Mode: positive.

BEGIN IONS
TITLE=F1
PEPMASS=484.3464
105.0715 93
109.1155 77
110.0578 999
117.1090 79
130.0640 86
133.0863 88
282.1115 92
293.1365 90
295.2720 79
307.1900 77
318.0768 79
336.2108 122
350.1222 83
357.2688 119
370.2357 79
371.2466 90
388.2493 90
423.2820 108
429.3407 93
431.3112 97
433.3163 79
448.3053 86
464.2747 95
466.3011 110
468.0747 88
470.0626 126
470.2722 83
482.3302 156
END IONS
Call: Formula candidates: C27H50NO4S+ 0.10. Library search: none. RT = 1377 s

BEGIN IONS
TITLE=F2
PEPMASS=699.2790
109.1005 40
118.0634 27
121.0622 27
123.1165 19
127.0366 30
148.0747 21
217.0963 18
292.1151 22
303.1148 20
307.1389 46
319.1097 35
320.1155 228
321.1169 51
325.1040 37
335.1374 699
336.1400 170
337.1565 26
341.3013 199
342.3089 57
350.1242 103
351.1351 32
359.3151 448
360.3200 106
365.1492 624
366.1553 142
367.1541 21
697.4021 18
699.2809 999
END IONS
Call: Formula candidates: C38H44NaO11+ 0.09. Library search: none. RT = 1512 s

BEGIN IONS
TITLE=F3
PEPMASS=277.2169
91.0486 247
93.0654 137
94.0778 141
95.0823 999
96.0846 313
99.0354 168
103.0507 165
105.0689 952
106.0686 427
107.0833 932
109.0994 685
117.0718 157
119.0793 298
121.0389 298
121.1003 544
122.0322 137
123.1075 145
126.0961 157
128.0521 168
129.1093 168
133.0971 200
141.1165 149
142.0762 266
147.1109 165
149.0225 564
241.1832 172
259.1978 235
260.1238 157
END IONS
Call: No confident formula. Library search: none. RT = 1315 s

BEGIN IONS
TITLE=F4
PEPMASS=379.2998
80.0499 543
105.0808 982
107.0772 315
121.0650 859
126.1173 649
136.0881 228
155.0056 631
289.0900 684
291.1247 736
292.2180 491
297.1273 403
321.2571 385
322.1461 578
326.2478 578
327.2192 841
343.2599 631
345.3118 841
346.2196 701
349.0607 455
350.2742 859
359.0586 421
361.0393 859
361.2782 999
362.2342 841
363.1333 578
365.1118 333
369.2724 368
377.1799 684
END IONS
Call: Best ion formula, uncertain: C27H39O+. Possibly formed in the source. Some main peaks are unassigned, so the spectrum may be mixed. RT = 1423 s

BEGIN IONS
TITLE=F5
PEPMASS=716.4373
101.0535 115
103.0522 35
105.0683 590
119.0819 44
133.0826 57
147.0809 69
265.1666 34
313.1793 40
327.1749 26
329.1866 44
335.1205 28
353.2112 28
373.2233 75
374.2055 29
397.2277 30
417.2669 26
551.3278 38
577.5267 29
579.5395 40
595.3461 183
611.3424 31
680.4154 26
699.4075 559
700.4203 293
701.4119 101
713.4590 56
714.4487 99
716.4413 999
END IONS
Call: Neutral losses: NH3 to 699.4075. Formula candidates: C46H58N3O4+ 0.10. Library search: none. RT = 1437 s

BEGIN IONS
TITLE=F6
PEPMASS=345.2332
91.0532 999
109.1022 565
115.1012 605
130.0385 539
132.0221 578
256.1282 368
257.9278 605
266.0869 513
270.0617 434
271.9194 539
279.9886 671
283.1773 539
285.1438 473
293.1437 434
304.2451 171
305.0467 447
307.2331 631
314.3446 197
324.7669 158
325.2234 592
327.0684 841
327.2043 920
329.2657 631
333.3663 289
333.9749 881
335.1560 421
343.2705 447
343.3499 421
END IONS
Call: Neutral losses: HF to 325.2234. Low-mass fragments fit 109.1022 C8H13+. No confident formula. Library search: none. RT = 1348 s

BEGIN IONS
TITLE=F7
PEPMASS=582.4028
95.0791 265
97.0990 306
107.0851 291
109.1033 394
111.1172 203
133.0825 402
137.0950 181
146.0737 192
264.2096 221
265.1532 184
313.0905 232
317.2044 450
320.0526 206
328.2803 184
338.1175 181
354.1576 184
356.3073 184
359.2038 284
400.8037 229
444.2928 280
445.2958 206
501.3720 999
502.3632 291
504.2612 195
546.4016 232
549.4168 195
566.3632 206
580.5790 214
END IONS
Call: Low-mass fragments fit 111.1172 C8H15+, 97.0990 C7H13+. No confident formula. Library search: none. RT = 1426 s

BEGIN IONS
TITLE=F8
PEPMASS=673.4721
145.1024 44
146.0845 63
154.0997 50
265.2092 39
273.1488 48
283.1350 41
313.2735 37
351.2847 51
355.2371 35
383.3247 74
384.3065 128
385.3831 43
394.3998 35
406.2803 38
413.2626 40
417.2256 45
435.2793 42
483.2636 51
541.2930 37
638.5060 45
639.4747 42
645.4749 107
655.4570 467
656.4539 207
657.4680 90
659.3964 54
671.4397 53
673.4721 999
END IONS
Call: Neutral losses: H2O to 655.4570, CO to 645.4749. No confident formula. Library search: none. RT = 1419 s

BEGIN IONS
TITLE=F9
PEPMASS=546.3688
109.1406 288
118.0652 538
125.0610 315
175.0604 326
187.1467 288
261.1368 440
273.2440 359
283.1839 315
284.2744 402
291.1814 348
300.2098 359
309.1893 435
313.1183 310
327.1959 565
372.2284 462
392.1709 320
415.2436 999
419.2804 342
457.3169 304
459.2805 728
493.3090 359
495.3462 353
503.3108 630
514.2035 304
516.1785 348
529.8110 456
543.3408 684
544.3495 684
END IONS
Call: Low-mass fragments fit 125.0610 C7H9O2+. No confident formula. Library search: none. RT = 1339 s

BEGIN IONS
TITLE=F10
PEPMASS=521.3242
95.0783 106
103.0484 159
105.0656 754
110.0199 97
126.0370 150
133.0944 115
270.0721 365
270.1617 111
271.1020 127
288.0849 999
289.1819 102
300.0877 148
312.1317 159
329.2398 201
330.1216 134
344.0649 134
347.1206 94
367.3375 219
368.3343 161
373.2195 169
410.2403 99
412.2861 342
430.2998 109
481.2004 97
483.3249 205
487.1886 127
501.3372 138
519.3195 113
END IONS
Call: Low-mass fragments fit 103.0484 C3H7N2O2+. No confident formula. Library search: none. RT = 1405 s

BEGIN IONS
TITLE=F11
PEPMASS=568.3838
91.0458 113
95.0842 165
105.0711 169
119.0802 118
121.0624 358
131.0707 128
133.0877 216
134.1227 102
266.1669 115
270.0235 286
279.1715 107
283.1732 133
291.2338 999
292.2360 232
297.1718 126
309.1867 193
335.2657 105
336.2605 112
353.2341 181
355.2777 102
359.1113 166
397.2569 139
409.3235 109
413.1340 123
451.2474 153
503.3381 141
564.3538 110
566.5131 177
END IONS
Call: Formula candidates: C31H54NO8+ 0.35. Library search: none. RT = 1468 s

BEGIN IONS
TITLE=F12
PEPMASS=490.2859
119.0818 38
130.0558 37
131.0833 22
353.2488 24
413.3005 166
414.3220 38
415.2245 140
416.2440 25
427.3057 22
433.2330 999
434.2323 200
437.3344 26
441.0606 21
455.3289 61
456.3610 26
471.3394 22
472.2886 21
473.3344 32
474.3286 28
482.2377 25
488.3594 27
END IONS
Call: Probably LPE 17:0, C22H46NO7P, as [M+Na]+. Another ion of the same compound would help confirm this. Estimated probability 0.74. RT = 1335 s.
Peak assignments: m/z 433.2330 C19H39NaO7P+ (loss of C3H7N); m/z 413.3005 C20H46O6P+ (loss of C2NNaO)

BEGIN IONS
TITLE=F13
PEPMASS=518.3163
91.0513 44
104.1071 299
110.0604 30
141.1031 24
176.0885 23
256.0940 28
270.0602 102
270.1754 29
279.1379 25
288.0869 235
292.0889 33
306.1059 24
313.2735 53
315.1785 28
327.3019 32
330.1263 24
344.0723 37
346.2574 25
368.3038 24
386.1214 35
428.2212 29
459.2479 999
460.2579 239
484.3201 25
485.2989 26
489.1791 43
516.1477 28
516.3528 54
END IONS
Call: Probably LPC 16:0, C24H50NO7P, as [M+Na]+. This scan alone may not settle the call. Estimated probability 0.83. RT = 1321 s.
Peak assignments: m/z 459.2479 C21H41NaO7P+ (loss of C3H9N); m/z 313.2735 C19H37O3+; m/z 104.1071 C5H14NO+

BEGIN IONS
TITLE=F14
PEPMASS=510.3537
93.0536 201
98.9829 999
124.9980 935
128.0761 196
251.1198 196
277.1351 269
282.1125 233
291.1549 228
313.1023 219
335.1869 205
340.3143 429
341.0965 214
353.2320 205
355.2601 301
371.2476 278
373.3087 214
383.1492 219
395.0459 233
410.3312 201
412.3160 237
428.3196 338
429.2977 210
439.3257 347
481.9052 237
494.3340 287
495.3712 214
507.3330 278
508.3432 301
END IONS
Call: Best ion formula, uncertain: C25H53NO7P+. Estimated probability 0.55. RT = 1373 s.
Peak assignments: m/z 429.2977 C20H46O7P+ (loss of C5H7N); m/z 412.3160 C20H47NO5P+ (loss of C5H6O2); m/z 355.2601 C17H40O5P+; m/z 124.9980 C2H6O4P+; m/z 98.9829 H4O4P+; m/z 93.0536 C3H9O3+

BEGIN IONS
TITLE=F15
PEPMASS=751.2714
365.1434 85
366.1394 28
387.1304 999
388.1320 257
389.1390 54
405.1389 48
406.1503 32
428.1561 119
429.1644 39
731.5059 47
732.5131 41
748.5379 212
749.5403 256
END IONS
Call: Ion C42H40N4NaO8+, likely [2M+Na]+ of C21H20N2O4; structure open. Another ion of the same compound would help confirm this. Estimated probability 0.86. RT = 1386 s

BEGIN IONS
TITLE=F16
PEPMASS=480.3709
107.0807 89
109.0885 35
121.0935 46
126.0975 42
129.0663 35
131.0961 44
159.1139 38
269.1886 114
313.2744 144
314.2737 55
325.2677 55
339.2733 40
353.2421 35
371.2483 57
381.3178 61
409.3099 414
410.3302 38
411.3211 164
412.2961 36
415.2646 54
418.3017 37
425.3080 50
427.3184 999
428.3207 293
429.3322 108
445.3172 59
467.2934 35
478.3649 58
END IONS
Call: Best ion formula, uncertain: C28H50NO5+. Class: Steroids and steroid derivatives. Estimated probability 0.73. RT = 1360 s.
Peak assignments: m/z 427.3184 C28H43O3+ (loss of 2 H2O + NH3); m/z 409.3099 C28H41O2+ (loss of H9NO3); m/z 381.3178 C27H41O+ (loss of CH9NO4); m/z 313.2744 C19H37O3+

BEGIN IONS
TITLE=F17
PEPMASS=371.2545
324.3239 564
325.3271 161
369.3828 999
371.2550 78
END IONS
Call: Best ion formula, uncertain: C24H35O3+. Possibly formed in the source. Some main peaks are unassigned, so the spectrum may be mixed. RT = 1312 s

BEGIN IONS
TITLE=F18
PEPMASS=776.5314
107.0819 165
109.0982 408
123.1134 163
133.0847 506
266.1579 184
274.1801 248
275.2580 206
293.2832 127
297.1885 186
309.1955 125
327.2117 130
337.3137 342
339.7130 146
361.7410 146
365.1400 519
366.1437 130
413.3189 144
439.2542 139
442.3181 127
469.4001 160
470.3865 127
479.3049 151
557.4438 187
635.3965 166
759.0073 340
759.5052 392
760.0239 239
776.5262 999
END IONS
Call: Neutral losses: NH3 to 759.5052. No confident formula. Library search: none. RT = 1441 s

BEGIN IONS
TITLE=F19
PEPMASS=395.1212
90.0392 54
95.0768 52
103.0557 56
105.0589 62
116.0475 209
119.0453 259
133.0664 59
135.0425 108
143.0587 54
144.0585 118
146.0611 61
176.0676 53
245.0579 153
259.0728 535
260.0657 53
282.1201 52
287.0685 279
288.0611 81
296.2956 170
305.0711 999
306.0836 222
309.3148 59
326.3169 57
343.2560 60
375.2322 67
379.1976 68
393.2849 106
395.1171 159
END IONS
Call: Formula candidates: C19H18F3N2O4+ 0.37. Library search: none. RT = 1298 s

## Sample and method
Species: Bacteria (unidentified marine isolate)
MS platform: micrOTOF-Q II
Run details: extract: ethyl acetate; material: bacterial culture extract; insecticidal activity class: C; method: C18 reverse phase, ESI positive, micrOTOF-Q II; medium: A1 liquid medium
Study: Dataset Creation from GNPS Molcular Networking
